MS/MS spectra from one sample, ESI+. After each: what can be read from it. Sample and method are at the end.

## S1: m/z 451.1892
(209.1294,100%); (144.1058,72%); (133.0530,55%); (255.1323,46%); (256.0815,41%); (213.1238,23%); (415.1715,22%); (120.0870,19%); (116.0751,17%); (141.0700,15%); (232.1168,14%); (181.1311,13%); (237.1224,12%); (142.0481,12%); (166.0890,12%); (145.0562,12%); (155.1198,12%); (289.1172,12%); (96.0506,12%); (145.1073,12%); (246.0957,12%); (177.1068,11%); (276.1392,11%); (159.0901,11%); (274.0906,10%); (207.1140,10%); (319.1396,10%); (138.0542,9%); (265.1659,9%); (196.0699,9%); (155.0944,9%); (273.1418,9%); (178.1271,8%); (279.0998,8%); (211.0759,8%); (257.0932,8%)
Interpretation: Precursor loses 2 H2O to 415.1715. By mass alone: 155.1198 C8H15N2O+. No confident formula. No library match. RT = 2.5 min

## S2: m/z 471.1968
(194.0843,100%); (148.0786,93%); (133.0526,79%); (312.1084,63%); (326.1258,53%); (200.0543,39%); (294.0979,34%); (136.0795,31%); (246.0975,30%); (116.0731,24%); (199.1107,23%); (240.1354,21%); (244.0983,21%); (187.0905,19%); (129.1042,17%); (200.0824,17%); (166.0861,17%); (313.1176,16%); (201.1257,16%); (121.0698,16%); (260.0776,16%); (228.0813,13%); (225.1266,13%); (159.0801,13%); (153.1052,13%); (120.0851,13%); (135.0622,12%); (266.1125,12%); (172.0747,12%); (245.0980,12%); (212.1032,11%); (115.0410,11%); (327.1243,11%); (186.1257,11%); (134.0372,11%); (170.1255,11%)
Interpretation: By mass alone: 129.1042 C6H13N2O+. No confident formula. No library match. RT = 2.5 min

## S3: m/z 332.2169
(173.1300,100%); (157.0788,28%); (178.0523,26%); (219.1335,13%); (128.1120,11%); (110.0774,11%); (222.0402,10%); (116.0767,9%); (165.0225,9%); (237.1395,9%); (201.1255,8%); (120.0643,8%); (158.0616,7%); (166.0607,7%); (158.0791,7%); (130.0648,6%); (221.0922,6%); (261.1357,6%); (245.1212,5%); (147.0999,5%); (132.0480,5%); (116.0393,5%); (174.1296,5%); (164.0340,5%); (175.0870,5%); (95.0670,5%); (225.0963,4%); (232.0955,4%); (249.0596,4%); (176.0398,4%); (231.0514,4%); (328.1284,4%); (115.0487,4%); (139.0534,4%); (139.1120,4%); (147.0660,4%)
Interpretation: Likely formula C15H29N3O5 ([M+H]+, ion C15H30N3O5+). This scan alone may not settle the call. Confidence 0.77. RT = 2.9 min.
Ranked candidates for C15H29N3O5 [M+H]+: Ser-Leu-Leu, CC(C)CC(NC(=O)C(CC(C)C)NC(=O)C(N)CO)C(=O)O 11%; Ser-Ile-Ile, CCC(C)C(NC(=O)C(NC(=O)C(N)CO)C(C)CC)C(=O)O 8%; Thr-Val-Leu, CC(C)CC(NC(=O)C(NC(=O)C(N)C(C)O)C(C)C)C(=O)O 7%; Ser-Ile-Leu, CCC(C)C(NC(=O)C(N)CO)C(=O)NC(CC(C)C)C(=O)O 6%; Ser-Leu-Ile, CCC(C)C(NC(=O)C(CC(C)C)NC(=O)C(N)CO)C(=O)O 5%; other 63%

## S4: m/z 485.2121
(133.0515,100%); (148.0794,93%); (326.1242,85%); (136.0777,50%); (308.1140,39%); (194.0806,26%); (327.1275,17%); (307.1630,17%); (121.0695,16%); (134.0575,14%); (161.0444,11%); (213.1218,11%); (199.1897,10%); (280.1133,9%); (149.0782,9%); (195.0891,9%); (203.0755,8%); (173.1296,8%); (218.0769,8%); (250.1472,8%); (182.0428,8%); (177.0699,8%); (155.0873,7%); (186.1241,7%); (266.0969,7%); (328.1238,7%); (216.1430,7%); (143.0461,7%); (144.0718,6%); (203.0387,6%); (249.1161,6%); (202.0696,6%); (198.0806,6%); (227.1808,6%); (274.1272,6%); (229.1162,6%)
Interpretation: By mass alone: 155.0873 C12H11+, 136.0777 C8H10NO+. Possible markers: 136.0777 (tyrosine immonium). No confident formula. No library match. RT = 2.9 min

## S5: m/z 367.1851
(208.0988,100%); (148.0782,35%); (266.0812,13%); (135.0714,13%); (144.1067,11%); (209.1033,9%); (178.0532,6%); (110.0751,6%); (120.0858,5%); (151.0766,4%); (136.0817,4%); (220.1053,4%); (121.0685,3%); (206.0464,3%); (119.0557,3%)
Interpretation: Likely formula C18H26N2O6 ([M+H]+, ion C18H27N2O6+). Confidence 0.86. RT = 3.0 min

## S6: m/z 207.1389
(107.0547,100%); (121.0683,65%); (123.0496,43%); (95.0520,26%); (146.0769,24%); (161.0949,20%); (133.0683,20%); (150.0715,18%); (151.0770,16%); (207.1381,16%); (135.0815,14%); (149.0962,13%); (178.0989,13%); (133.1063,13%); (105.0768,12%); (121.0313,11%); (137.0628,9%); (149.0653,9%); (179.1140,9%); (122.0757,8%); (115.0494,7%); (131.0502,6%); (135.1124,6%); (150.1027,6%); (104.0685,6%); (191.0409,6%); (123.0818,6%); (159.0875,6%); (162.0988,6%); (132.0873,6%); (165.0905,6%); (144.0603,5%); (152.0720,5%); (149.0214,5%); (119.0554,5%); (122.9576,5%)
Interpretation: Precursor loses C4H8 to 151.0770. Best ion formula, uncertain: C13H19O2+. This spectrum alone may not be enough to confirm it. Some main peaks are unassigned, so the spectrum may be mixed. RT = 4.1 min

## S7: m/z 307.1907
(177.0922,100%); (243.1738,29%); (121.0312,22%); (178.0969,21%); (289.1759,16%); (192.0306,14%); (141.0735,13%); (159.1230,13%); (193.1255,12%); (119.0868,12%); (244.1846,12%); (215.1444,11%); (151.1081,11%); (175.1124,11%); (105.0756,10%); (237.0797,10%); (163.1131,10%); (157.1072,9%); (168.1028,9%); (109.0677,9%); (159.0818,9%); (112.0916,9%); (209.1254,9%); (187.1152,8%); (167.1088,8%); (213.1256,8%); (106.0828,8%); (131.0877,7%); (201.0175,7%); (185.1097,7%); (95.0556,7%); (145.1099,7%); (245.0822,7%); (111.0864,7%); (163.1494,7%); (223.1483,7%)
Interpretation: Likely formula C18H26O4 ([M+H]+, ion C18H27O4+). Confidence 0.81. RT = 4.5 min

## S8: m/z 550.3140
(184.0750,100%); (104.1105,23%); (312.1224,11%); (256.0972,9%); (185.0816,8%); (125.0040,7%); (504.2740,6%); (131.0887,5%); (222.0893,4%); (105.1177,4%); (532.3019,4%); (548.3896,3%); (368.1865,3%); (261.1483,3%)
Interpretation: Tentatively the lipid LPC 18:3;O2 (C26H48NO9P, [M+H]+). Confidence 0.55. RT = 4.8 min

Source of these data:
Source: Trachymyrmex septentrionalis fungus garden with Trichoderma
Instrument: impact
Treatment: Trichoderma sp. JKS1879
Extract: dichloromethane-methanol 2:1
Material: fungus garden
Project: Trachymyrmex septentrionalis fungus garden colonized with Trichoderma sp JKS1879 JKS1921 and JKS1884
Keywords: Fungus garden, Trichoderma
